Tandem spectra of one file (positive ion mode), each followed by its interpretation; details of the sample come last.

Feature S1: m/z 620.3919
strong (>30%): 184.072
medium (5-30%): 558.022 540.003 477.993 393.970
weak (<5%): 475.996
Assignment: Tentative composition C31H59NO9P+. tR 431 s.

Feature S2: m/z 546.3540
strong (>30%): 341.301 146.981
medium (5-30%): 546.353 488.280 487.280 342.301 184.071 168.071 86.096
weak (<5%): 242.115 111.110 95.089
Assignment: Probably LPC 18:0, C26H54NO7P, as [M+Na]+. Estimated probability 0.77. tR 435 s.
Peak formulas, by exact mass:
546.353 precursor
487.280 C23H45NaO7P+ loss of C3H9N
342.301 C20H40NO3+
146.981 C2H5NaO4P+
86.096 C5H12N+

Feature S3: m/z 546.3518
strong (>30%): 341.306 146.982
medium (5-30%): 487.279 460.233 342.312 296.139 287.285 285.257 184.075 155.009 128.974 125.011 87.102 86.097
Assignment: C26H54NNaO7P+; most likely C26H54NO7P as [M+Na]+. No structure assigned. Likely class: Glycerophospholipids. Estimated probability 0.95. tR 436 s.
Peak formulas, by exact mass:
487.279 C23H45NaO7P+ loss of C3H9N
341.306 C21H41O3+
285.257 C21H33+
146.982 C2H5NaO4P+
128.974 C4H2O3P+
86.097 C5H12N+

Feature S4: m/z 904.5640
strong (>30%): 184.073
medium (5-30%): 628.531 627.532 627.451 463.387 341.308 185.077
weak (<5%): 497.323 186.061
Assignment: Tentative composition C50H83NO11P+. Estimated probability 0.72. tR 497 s.
Peak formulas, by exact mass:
628.531 C40H70NO4+
627.532 C41H71O4+
627.451 C39H64O4P+
341.308 C24H39N+•
186.061 C4H12NO7+
Structure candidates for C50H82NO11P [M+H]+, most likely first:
CCC=CCC(O)C=CC=CC=CC(O)CC=CCC=CCCC(=O)OC(COC(=O)CCCCCCCCCCc1oc(CCC)c(C)c1C)COP(=O)([O-])OCC[N+](C)(C)C: 6%
CCC=CCC(O)C=CC=CCC=CC=CC(O)C=CCCCC(=O)OC(COC(=O)CCCCCCCCc1oc(CCCCC)c(C)c1C)COP(=O)([O-])OCC[N+](C)(C)C: 6%
none of these: 88%

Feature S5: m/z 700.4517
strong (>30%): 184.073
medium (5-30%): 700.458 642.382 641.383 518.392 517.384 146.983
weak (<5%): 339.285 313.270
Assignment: Tentative composition C35H68NNaO9P+. Estimated probability 0.62. tR 521 s.
Peak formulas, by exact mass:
700.458 precursor
339.285 C19H40NaO3+
146.983 C4H4O4P+

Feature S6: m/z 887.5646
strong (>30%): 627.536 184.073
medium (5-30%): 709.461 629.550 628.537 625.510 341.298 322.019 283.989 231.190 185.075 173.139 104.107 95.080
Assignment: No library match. No formula scored well. By mass alone: 173.139 C7H17N4O+, 104.107 C5H14NO+. tR 538 s.

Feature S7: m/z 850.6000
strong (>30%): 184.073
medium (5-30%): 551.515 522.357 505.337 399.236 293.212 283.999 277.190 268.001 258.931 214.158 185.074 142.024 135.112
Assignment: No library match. No formula scored well. By mass alone: 135.112 C5H15N2O2+. tR 552 s.

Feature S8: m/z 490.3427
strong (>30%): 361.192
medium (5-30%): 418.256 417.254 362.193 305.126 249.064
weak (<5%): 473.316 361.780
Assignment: Tentative composition C29H49NO3P+. This ion alone may not settle the call. Estimated probability 0.87. tR 569 s.
Peak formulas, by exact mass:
473.316 C29H46O3P+ loss of NH3
417.254 C25H38O3P+ loss of C4H11N
361.192 C21H30O3P+

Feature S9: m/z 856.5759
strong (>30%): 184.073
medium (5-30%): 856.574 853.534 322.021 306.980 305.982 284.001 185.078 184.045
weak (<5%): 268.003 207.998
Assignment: Tentative composition C46H83NO11P+. This scan alone may not settle the call. Estimated probability 0.78. tR 574 s.
Peak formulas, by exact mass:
856.574 precursor
184.045 C4H10NO7+

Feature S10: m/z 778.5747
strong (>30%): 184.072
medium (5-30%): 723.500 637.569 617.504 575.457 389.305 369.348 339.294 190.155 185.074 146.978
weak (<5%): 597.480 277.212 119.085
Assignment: Tentative composition C45H81NO7P+. This ion alone may not settle the call. Estimated probability 0.51. tR 580 s.
Peak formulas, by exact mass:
637.569 C40H78O3P+
617.504 C39H70O3P+
575.457 C36H64O3P+
389.305 C25H41O3+
119.085 C9H11+

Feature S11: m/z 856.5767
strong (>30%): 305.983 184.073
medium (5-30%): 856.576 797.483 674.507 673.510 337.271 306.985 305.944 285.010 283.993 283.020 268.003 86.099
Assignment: Tentative composition C48H84NNaO8P+. This ion alone may not settle the call. Estimated probability 0.59. tR 589 s.

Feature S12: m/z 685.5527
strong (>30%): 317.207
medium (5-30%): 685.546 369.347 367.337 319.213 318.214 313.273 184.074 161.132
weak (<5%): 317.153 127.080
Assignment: C45H74NaO3+; most likely C45H74O3 as [M+Na]+. No structure assigned. Likely class: Steroids and steroid derivatives. Estimated probability 0.79. tR 601 s.
Peak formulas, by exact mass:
685.546 precursor
367.337 C27H43+
317.207 C18H30NaO3+
313.273 C19H37O3+
161.132 C12H17+

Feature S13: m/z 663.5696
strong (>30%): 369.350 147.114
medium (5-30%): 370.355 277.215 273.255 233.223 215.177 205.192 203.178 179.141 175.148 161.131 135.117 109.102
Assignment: C45H75O3+; most likely C45H74O3 as [M+H]+. No structure assigned. Likely class: Steroids and steroid derivatives. Estimated probability 0.91. tR 610 s.
Peak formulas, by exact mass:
369.350 C27H45+
277.215 C18H29O2+
203.178 C15H23+
175.148 C13H19+
161.131 C12H17+
135.117 C10H15+
109.102 C8H13+

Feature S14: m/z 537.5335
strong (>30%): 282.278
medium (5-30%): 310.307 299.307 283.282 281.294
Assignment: Tentatively N-[2-(hexadecanoylamino)ethyl]hexadecanamide, CCCCCCCCCCCCCCCC(=O)NCCNC(=O)CCCCCCCCCCCCCCC or a related isomer (C34H68N2O2, [M+H]+). Likely class: Fatty Acyls. Estimated probability 0.68. tR 611 s.
Peak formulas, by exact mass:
299.307 C18H39N2O+
282.278 C18H36NO+
281.294 C18H37N2+
Structure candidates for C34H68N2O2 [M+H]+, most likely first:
N-[2-(hexadecanoylamino)ethyl]hexadecanamide, CCCCCCCCCCCCCCCC(=O)NCCNC(=O)CCCCCCCCCCCCCCC: 68%
none of these: 32%

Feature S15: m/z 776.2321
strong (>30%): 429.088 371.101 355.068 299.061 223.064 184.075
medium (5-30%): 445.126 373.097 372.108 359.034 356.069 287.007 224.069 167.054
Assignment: Reads as siloxane background ion. Estimated probability 0.95. tR 613 s.

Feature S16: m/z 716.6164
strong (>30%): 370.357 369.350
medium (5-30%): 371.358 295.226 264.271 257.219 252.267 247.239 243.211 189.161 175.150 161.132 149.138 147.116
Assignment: Tentative composition C45H82NO5+. Estimated probability 0.67. tR 620 s.
Peak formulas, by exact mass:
370.357 C27H46+•
369.350 C27H45+
295.226 C18H31O3+
252.267 C17H34N+
243.211 C18H27+
161.132 C12H17+
147.116 C11H15+

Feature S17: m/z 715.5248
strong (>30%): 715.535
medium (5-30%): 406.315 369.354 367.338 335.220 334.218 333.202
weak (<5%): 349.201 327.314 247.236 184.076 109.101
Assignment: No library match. Candidate ion formulas, none certain: C42H71N2O7+ 0.09. By mass alone: 109.101 C8H13+. tR 703 s.

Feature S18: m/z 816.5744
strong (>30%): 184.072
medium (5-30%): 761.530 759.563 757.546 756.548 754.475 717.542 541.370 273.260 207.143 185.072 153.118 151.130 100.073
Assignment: Probably PC 36:3;O2, C44H82NO10P, as [M+H]+. Estimated probability 0.72. tR 712 s.
Peak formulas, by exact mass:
761.530 C41H78O10P+ loss of C3H5N
756.548 C42H79NO8P+ loss of C2H4O2
717.542 C40H78O8P+ loss of C4H5NO2

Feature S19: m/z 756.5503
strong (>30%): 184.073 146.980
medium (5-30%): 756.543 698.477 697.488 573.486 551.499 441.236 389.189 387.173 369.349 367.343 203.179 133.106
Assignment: Tentative composition C40H80NNaO8P+. Likely class: Glycerophospholipids. Estimated probability 0.59. tR 718 s.
Peak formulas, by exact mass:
756.543 precursor
698.477 C36H70NNaO8P+ loss of C4H10
441.236 C21H39NaO6P+
203.179 C15H23+

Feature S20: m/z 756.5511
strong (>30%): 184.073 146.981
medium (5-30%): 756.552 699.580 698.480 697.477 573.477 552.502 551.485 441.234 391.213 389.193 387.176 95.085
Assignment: C42H79NO8P+; most likely C42H78NO8P as [M+H]+. No structure assigned. Estimated probability 0.73. tR 752 s.
Peak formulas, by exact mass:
756.552 precursor
697.477 C39H70O8P+ loss of C3H9N
95.085 C7H11+

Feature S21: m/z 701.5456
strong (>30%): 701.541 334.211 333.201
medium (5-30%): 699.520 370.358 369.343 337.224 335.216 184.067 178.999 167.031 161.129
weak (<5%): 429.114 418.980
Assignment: C45H74NaO4+; most likely C45H74O4 as [M+Na]+. No structure assigned. This scan alone may not settle the call. Estimated probability 0.73. tR 786 s.
Peak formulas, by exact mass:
701.541 precursor
333.201 C18H30NaO4+
167.031 C6H8NaO4+

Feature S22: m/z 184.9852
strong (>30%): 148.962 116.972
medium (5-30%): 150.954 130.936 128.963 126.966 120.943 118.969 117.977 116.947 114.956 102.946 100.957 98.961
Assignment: Reads as inorganic or metal-containing ion. Estimated probability 0.80. tR 800 s.

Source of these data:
Organism: Mus musculus
Mass spectrometer: maXis
Preparation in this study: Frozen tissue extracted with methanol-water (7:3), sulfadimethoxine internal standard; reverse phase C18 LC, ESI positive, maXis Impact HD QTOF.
This injection: background: antibiotic treated (ampicillin, vancomycin, neomycin, metronidazole); method: C18 reverse phase, ESI positive, maXis Impact HD; health: healthy; material: blood; extract: methanol-water (7:3); treatment: gavage of Glycocholic acid
Title: Antibiotic Mice All Tissue
Tags: Antibiotics, Bile Acids, Mice tissue
Accession: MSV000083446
